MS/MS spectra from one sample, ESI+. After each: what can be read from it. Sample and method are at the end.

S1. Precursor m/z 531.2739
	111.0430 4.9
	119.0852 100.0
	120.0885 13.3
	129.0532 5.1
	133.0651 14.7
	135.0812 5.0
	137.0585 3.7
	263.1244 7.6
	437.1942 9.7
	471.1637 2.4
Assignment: Small ions: 119.0852 C9H11+. Ranked ion formulas (unconfirmed): C25H43N2O8S+ (score 0.09, explains 90%). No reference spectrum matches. Elutes at 5.8 min.

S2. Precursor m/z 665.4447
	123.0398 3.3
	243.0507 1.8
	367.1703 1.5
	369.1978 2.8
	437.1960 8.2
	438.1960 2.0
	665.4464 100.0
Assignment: [M+H]+ of C39H57FN4O4; a weak lead is Paliperidone palmitate, CCCCCCCCCCCCCCCC(=O)OC1CCCn2c1nc(C)c(CCN1CCC(c3noc4cc(F)ccc34)CC1)c2=O or something close to it. A better scan would help confirm this. Elutes at 6.0 min.
Assigned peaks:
- 665.4464: C39H58FN4O4+ precursor
- 437.1960: C24H26FN4O3+
- 369.1978: C22H26FN2O2+
- 367.1703: C23H24FO3+
- 123.0398: C2H7N2O4+
Ranked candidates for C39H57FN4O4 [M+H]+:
- Paliperidone palmitate, CCCCCCCCCCCCCCCC(=O)OC1CCCn2c1nc(C)c(CCN1CCC(c3noc4cc(F)ccc34)CC1)c2=O, p=0.53
- something else, p=0.47

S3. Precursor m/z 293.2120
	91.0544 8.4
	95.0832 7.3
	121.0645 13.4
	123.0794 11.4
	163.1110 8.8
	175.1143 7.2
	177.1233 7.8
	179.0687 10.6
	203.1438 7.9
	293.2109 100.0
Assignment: Tentative composition C18H29O3+. Elutes at 6.2 min.
Assigned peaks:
- 293.2109: C18H29O3+ precursor
- 203.1438: C14H19O+
- 179.0687: C10H11O3+
- 163.1110: C11H15O+
- 123.0794: C8H11O+
- 121.0645: C8H9O+
- 91.0544: C7H7+

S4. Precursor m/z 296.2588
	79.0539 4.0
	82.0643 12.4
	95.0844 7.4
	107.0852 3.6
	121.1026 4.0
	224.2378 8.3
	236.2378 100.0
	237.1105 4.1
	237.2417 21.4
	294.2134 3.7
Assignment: Probably Cer 18:1;O2, C18H35NO3, as [M+H-H2O]+. Elutes at 6.3 min.
Assigned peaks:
- 236.2378: C16H30N+
- 224.2378: C15H30N+
- 95.0844: C7H11+
- 82.0643: C5H8N+

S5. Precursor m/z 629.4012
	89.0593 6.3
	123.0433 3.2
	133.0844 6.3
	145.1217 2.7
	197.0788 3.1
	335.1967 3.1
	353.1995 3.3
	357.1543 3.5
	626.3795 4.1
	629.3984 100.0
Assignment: Tentative composition C35H58NaO8+. A better scan would help confirm this. Elutes at 6.5 min.
Assigned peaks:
- 629.3984: C35H58NaO8+ precursor
- 335.1967: C21H28NaO2+
- 197.0788: C8H14NaO4+
- 145.1217: C8H17O2+
- 123.0433: C7H7O2+

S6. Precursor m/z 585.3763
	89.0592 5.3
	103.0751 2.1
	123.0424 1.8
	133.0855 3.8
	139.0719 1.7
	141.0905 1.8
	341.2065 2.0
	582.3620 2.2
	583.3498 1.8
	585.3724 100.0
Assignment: [M+H]+ of C28H57O10P; a weak lead is CCCCCCCCCCCCCCCCCCOCC(COP(=O)(O)OC1C(O)CC(O)C(O)C1O)OC or something close to it. A better scan would help confirm this. Elutes at 6.5 min.
Assigned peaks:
- 585.3724: C28H58O10P+ precursor
- 341.2065: C15H34O6P+
- 141.0905: C8H13O2+
- 133.0855: C6H13O3+
- 103.0751: C5H11O2+
- 89.0592: C4H9O2+
Ranked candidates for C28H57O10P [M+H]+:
- CCCCCCCCCCCCCCCCCCOCC(COP(=O)(O)OC1C(O)CC(O)C(O)C1O)OC, p=0.59
- something else, p=0.41

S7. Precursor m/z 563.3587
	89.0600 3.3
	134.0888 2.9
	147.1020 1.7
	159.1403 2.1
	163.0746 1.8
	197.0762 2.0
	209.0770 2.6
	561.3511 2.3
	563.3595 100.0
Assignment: Tentative composition C32H51O8+. A better scan would help confirm this. Elutes at 6.6 min.

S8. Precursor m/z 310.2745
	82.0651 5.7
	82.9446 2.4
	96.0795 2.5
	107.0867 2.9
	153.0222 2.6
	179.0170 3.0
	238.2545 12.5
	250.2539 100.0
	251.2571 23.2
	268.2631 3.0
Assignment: Probably Cer 19:1;O2, C19H37NO3, as [M+H-H2O]+. Elutes at 6.7 min.
Assigned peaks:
- 250.2539: C17H32N+
- 238.2545: C16H32N+
- 82.0651: C5H8N+

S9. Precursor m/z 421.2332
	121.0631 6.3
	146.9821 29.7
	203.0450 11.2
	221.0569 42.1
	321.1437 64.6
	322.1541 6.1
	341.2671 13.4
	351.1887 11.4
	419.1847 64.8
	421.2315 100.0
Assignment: C18H39NaO7P+; most likely C18H39O7P as [M+Na]+. No structure assigned. Elutes at 6.7 min.
Assigned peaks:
- 421.2315: C18H39NaO7P+ precursor
- 351.1887: C14H33NaO6P+
- 341.2671: C18H38NaO4+
- 321.1437: C12H27NaO6P+
- 146.9821: C2H5NaO4P+
Ranked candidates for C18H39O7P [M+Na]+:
- Tri(butoxyethyl)phosphate, CCCCOCCOP(=O)(OCCOCCCC)OCCOCCCC, p=0.16
- something else, p=0.84

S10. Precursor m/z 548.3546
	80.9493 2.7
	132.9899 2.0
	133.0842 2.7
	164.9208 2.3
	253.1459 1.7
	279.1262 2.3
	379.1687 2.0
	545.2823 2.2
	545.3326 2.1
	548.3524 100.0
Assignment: Tentative composition C24H55NO10P+. A better scan would help confirm this. Elutes at 6.9 min.

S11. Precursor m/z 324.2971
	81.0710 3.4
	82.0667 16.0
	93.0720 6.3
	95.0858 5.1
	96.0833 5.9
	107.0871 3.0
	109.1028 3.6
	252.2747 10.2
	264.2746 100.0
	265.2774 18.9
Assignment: Precursor loses C2H4O2 to 264.2746. Small ions: 95.0858 C7H11+. No formula scored well. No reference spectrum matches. Elutes at 7.0 min.

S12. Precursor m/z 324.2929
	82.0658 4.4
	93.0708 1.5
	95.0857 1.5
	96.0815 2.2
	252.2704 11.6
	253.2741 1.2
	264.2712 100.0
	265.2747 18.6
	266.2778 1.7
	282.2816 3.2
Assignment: Composition C20H38NO2+; not identified further. A better scan would help confirm this. Elutes at 7.0 min.

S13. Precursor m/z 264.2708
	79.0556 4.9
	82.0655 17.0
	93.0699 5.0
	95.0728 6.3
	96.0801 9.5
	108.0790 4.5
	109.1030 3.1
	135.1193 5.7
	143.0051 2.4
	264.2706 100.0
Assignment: Tentative composition C18H34N+. A better scan would help confirm this. Elutes at 7.0 min.
Assigned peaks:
- 264.2706: C18H34N+ precursor
- 96.0801: C6H10N+
- 93.0699: C7H9+
- 82.0655: C5H8N+

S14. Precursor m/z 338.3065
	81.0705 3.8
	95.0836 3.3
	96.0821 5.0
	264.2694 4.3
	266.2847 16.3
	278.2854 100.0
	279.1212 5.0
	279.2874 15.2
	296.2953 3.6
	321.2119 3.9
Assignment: Probably Cer 21:1;O2, C21H41NO3, as [M+H-H2O]+. Elutes at 7.3 min.
Assigned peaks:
- 278.2854: C19H36N+
- 266.2847: C18H36N+
- 264.2694: C18H34N+

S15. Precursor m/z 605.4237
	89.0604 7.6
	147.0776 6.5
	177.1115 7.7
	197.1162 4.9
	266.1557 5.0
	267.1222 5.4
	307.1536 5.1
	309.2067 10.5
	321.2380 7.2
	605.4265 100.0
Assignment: [M+Na]+ of C30H62O10; a weak lead is Polidocanol, CCCCCCCCCCCCOCCOCCOCCOCCOCCOCCOCCOCCOCCO or something close to it. Elutes at 7.3 min.
Assigned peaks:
- 605.4265: C30H62NaO10+ precursor
- 309.2067: C18H29O4+
- 197.1162: C11H17O3+
- 177.1115: C8H17O4+
- 89.0604: C4H9O2+
Ranked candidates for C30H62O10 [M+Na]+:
- Polidocanol, CCCCCCCCCCCCOCCOCCOCCOCCOCCOCCOCCOCCOCCO, p=0.62
- CCCCCCCCCCOCC(C)OCC(C)OCCOCCOCCOCCOCCOCCOCCO, p=0.03
- something else, p=0.35

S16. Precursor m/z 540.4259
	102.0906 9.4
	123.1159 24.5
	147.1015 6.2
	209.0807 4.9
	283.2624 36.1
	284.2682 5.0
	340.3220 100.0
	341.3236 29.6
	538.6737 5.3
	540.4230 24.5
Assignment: C31H58NO6+; most likely C31H57NO6 as [M+H]+. No structure assigned. Class: Fatty Acyls. Elutes at 7.4 min.
Assigned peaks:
- 540.4230: C31H58NO6+ precursor
- 340.3220: C21H42NO2+
- 283.2624: C18H35O2+
- 209.0807: C11H13O4+
- 147.1015: C7H15O3+
- 123.1159: C9H15+
- 102.0906: C5H12NO+
Ranked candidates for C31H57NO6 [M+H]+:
- CCCCCCCCCCCCCCCC(=O)OCCN1C(C)(C)CC(OC(=O)CCC(=O)O)CC1(C)C (in silico), p=0.23
- something else, p=0.77

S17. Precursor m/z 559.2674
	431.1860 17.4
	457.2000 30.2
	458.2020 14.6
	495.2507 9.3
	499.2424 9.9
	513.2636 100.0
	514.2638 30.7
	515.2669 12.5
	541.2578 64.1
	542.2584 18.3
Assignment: Tentative composition C34H39O7+. Elutes at 7.5 min.
Assigned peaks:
- 541.2578: C34H37O6+
- 513.2636: C33H37O5+
- 495.2507: C33H35O4+
- 457.2000: C29H29O5+
- 431.1860: C27H27O5+
Ranked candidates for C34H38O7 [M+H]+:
- CC1(C)CCCC2(C)C3=CC(=O)C(=O)C(=C4C(=O)C5C(C)(C)CCCC5(C)c5cc(O)c(O)cc54)C3=C(O)C(O)=C12, p=0.22
- CC(=O)C1=C(O)C2(O)C(=O)C3=C(O)c4c(O)ccc(-c5ccc(C(C)C)cc5)c4CC3(C)CC2(C)C(C(C)C)C1=O, p=0.06
- something else, p=0.72

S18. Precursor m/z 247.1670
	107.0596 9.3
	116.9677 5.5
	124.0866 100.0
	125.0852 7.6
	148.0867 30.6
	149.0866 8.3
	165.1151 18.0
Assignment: Tentative composition C12H19N6+. Elutes at 8.1 min.
Assigned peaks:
- 148.0867: C8H10N3+
- 124.0866: C6H10N3+
- 107.0596: C6H7N2+

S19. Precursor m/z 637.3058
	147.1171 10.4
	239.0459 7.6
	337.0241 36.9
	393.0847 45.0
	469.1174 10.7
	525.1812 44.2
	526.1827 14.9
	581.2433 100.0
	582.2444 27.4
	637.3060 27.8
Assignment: Tentative composition C33H51O8P2+. Elutes at 8.2 min.
Assigned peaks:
- 637.3060: C33H51O8P2+ precursor
- 581.2433: C29H43O8P2+
- 525.1812: C25H35O8P2+
- 469.1174: C21H27O8P2+
- 393.0847: C15H23O8P2+
- 147.1171: C11H15+
Ranked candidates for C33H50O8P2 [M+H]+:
- CC(C)(C)c1ccc(OP2(=O)OCC3(CO2)COP(=O)(Oc2ccc(C(C)(C)C)cc2C(C)(C)C)OC3)c(C(C)(C)C)c1, p=0.47
- something else, p=0.53

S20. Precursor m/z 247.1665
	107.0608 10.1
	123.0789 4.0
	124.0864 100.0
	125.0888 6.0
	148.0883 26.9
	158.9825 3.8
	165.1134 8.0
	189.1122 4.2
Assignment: Tentative composition C12H19N6+. Elutes at 8.7 min.
Assigned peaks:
- 189.1122: C10H13N4+
- 165.1134: C8H13N4+
- 124.0864: C6H10N3+
- 107.0608: C6H7N2+

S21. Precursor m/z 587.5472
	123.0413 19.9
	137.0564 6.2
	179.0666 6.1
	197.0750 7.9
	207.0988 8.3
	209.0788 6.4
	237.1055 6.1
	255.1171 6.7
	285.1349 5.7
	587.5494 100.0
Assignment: Tentative composition C36H72N2NaO2+. Another ion of the same compound would help confirm this. Elutes at 9.0 min.

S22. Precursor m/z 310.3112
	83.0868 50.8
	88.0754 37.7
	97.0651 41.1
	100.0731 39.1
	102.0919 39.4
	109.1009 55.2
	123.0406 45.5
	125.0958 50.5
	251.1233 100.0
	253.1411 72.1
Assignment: Tentative composition C20H40NO+. A better scan would help confirm this. Much of the strong signal is not assigned to this ion. Elutes at 9.1 min.

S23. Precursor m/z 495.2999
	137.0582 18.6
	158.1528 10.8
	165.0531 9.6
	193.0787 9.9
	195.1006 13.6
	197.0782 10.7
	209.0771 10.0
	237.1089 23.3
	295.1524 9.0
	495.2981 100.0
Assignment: Composition C29H45NaO3P+; not identified further. Another ion of the same compound would help confirm this. Elutes at 9.2 min.

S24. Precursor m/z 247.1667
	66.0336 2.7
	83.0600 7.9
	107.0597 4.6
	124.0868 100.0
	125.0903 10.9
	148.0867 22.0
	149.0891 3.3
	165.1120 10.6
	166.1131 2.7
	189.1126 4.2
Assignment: Tentative composition C12H19N6+. Elutes at 9.2 min.
Assigned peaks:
- 189.1126: C10H13N4+
- 165.1120: C8H13N4+
- 148.0867: C8H10N3+
- 124.0868: C6H10N3+
- 107.0597: C6H7N2+
- 83.0600: C4H7N2+

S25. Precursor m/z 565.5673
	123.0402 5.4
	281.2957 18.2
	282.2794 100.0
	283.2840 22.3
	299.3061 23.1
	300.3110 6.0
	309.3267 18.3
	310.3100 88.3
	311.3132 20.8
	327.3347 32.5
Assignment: [M+H]+ of C36H72N2O2; probably N-[2-(hexadecanoylamino)ethyl]octadecanamide, CCCCCCCCCCCCCCCCCC(=O)NCCNC(=O)CCCCCCCCCCCCCCC or a near isomer. Elutes at 9.2 min.
Assigned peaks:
- 327.3347: C20H43N2O+
- 310.3100: C20H40NO+
- 309.3267: C20H41N2+
- 299.3061: C18H39N2O+
- 282.2794: C18H36NO+
- 281.2957: C18H37N2+
Ranked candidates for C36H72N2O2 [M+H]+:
- N-[2-(hexadecanoylamino)ethyl]octadecanamide, CCCCCCCCCCCCCCCCCC(=O)NCCNC(=O)CCCCCCCCCCCCCCC, p=0.72
- something else, p=0.28

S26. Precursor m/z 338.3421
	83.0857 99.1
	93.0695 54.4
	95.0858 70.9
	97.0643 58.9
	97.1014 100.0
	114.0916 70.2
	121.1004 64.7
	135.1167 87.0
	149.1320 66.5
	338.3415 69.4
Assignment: C22H44NO+; most likely C22H43NO as [M+H]+. No structure assigned. Class: Fatty Acyls. Elutes at 9.7 min.
Assigned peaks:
- 338.3415: C22H44NO+ precursor
- 149.1320: C11H17+
- 135.1167: C10H15+
- 121.1004: C9H13+
- 114.0916: C6H12NO+
- 97.1014: C7H13+
- 97.0643: C6H9O+
- 95.0858: C7H11+
- 93.0695: C7H9+
- 83.0857: C6H11+

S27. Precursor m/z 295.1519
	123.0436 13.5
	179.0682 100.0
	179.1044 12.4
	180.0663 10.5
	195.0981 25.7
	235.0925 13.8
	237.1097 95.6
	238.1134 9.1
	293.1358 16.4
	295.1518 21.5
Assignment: Tentative composition C14H24NaO5+. Elutes at 9.9 min.
Assigned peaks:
- 295.1518: C14H24NaO5+ precursor
- 237.1097: C11H18NaO4+
- 235.0925: C11H16NaO4+
- 195.0981: C9H16NaO3+
- 179.1044: C9H16NaO2+
- 179.0682: C8H12NaO3+
- 123.0436: C7H7O2+
Ranked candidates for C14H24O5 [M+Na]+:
- 1,2-bis[(4S)-2,2-dimethyl-1,3-dioxolan-4-yl]but-3-en-2-ol, C=CC(O)(CC1COC(C)(C)O1)C1COC(C)(C)O1, p=0.16
- something else, p=0.84

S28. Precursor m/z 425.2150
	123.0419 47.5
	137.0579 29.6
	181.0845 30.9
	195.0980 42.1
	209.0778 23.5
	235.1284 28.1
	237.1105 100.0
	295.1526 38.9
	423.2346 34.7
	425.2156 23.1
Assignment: C20H34NaO8+; most likely C20H34O8 as [M+Na]+. No structure assigned. Elutes at 10.0 min.
Assigned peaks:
- 425.2156: C20H34NaO8+ precursor
- 235.1284: C12H20NaO3+
- 209.0778: C9H14NaO4+
- 195.0980: C9H16NaO3+
- 137.0579: C6H10NaO2+
- 123.0419: C5H8NaO2+

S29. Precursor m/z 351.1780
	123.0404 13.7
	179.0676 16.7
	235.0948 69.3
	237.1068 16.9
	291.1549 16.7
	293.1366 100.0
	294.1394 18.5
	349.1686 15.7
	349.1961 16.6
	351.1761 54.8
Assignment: C17H28NaO6+; most likely C17H28O6 as [M+Na]+. No structure assigned. Elutes at 10.2 min.
Assigned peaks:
- 351.1761: C17H28NaO6+ precursor
- 291.1549: C15H24NaO4+
- 235.0948: C11H16NaO4+
- 179.0676: C8H12NaO3+
- 123.0404: C5H8NaO2+

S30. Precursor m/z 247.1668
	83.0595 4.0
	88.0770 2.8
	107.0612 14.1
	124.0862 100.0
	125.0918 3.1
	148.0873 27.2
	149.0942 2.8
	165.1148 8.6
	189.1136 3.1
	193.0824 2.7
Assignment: Tentative composition C12H19N6+. Elutes at 10.2 min.
Assigned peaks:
- 148.0873: C8H10N3+
- 124.0862: C6H10N3+
- 107.0612: C6H7N2+

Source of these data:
Organism or sample type: Ceratotherium simum simum
MS platform: maXis
Preparation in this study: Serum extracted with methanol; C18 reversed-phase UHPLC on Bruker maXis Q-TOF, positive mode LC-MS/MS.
Study design: Serum metabolomes of three rhinoceros species (black, greater one-horned, southern white) were profiled by untargeted LC-MS/MS. Serum was analysed undigested and after in vitro digestion, with blanks, pools and standards as controls.
Treatment: digested
Extract: methanol
Material: serum
Project: SD Zoo - Rhino serum - 2020
